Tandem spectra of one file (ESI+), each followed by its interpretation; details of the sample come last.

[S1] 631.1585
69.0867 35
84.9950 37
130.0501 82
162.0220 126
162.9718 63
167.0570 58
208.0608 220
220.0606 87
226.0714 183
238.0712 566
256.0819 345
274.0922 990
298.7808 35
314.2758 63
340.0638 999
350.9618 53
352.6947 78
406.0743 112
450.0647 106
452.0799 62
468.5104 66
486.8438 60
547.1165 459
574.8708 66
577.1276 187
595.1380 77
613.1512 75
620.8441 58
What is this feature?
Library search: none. Candidate ion formulas, none certain: C20H31N4O19+ (score 0.13, explains 82%). Mass differences fit 3 H2O to 577.1276. Small ions: 167.0570 C6H7N4O2+, 130.0501 C5H8NO3+. CE 20.

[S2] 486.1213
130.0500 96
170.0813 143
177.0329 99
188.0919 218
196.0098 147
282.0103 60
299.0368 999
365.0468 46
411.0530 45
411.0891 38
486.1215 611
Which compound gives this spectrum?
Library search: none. Candidate ion formulas, none certain: C16H28N3O10S2+ (score 0.17, explains 100%). Small ions: 170.0813 C8H12NO3+, 130.0500 C5H8NO3+. CE 20.

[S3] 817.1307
70.9214 46
74.9423 45
104.8641 31
111.1043 30
152.0708 70
167.0566 85
174.0528 373
189.0388 230
199.0874 48
209.9978 48
240.2404 42
245.1721 45 C9H21N6O2+
254.0098 999
275.9927 90
302.9001 39
325.1165 192
340.1026 160
367.1515 45
374.0417 48
405.0763 45
420.0648 182
520.3577 52
588.3643 39
What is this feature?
Ion formula probably C28H30N10NaO14S2+. This ion alone may not settle the call. Confidence 0.66. CE 20.

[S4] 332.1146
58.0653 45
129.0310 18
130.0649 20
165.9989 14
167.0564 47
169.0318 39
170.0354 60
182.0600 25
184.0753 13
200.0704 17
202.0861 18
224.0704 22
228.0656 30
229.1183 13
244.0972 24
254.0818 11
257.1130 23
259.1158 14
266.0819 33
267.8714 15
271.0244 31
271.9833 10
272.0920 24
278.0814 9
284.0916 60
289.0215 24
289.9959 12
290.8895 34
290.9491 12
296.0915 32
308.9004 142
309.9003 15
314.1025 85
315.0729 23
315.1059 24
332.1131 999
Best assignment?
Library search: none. Formula: undetermined. Small ions: 167.0564 C6H7N4O2+, 130.0649 C9H8N+, 58.0653 C3H8N+. CE 20.

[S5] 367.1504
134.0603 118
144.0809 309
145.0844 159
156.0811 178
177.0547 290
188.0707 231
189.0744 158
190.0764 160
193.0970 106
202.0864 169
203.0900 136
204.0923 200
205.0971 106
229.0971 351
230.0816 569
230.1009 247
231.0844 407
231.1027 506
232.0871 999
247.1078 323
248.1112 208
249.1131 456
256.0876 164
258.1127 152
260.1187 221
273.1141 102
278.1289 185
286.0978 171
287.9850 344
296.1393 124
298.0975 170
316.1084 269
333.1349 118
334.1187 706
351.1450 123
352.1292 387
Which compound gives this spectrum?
Composition C17H23N2O7+; not identified further. This ion alone may not settle the call. CE 25.

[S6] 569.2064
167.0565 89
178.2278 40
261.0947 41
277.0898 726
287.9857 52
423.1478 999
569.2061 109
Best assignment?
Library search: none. Formula: undetermined. Mass differences fit C6H10O4 to 423.1478. Small ions: 167.0565 C6H7N4O2+. CE 40.

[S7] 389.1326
70.0651 52 C4H8N+
84.0808 56 C5H10N+
86.0964 60 C5H12N+
108.0445 59 C6H6NO+
111.9565 42
113.0211 407 C3H6NaO3+
115.0865 34
134.0601 57 C8H8NO+
149.0459 199
153.0737 30
157.9861 50
173.0422 999 C5H10NaO5+
208.0286 81
209.0315 39
214.0001 31
226.0011 194
226.0392 52
226.9991 53
238.9866 63
240.9873 47
241.0246 60
241.9951 201
249.9876 36
251.9901 46
258.9985 30
267.9977 117
287.9860 68
298.1060 55 C15H17NNaO4+ loss of C2H5NO3
Identity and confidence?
Likely formula C17H22N2O7 ([M+Na]+, ion C17H22N2NaO7+). A better scan would help confirm this. Confidence 0.89. CE 50.
Possible structures for C17H22N2O7 [M+Na]+ (probability): O=C(O)C1Cc2c([nH]c3ccccc23)C(C(O)C(O)C(O)C(O)CO)N1: 0.40; Tryptophan 2-C-mannoside, NC(Cc1c(C2OC(CO)C(O)C(O)C2O)[nH]c2ccccc12)C(=O)O: 0.12; CCC(O)C(O)(O)C(O)(O)C1NC(C(=O)O)Cc2c1[nH]c1ccccc21: 0.03; something else: 0.45

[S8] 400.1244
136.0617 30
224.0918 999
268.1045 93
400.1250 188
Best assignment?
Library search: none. Candidate ion formulas, none certain: C14H24N3NaO7P+ (score 0.10, explains 80%). Mass differences fit C6H8O6 to 224.0918. CE 20.

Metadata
Study organism: Homo sapiens
Title: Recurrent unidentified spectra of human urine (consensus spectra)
